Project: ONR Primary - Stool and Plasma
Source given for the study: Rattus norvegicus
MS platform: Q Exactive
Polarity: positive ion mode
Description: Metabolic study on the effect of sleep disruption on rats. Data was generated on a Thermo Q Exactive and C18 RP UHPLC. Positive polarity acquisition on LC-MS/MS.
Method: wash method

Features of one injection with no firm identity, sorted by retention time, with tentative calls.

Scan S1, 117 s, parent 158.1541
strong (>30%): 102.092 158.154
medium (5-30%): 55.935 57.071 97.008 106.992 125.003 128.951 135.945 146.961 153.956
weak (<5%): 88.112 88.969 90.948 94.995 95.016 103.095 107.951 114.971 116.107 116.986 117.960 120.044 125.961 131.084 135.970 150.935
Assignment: Likely formula C9H19NO ([M+H]+, ion C9H20NO+).

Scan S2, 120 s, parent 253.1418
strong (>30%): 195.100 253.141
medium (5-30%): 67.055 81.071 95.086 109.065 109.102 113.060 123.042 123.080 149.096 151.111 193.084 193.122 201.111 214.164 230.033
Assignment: Mass differences fit C2H4O2 to 193.122. Fragments with one fitting formula: 149.096 C10H13O+, 123.080 C8H11O+, 113.060 C6H9O2+, 109.102 C8H13+, 95.086 C7H11+, 67.055 C5H7+.

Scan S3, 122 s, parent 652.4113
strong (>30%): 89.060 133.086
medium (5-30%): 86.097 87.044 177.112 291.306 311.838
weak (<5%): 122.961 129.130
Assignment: [M+NH4]+ of C28H58O15, probably HO-PEG14-OH, OCCOCCOCCOCCOCCOCCOCCOCCOCCOCCOCCOCCOCCOCCO. Class: Organooxygen compounds.
Annotated peaks: 291.306 C21H39+ | 177.112 C8H17O4+ | 133.086 C6H13O3+ | 89.060 C4H9O2+ | 87.044 C4H7O2+
Candidates for C28H58O15 [M+NH4]+, with the chance of each: HO-PEG14-OH, OCCOCCOCCOCCOCCOCCOCCOCCOCCOCCOCCOCCOCCOCCO 85% | something else 15%
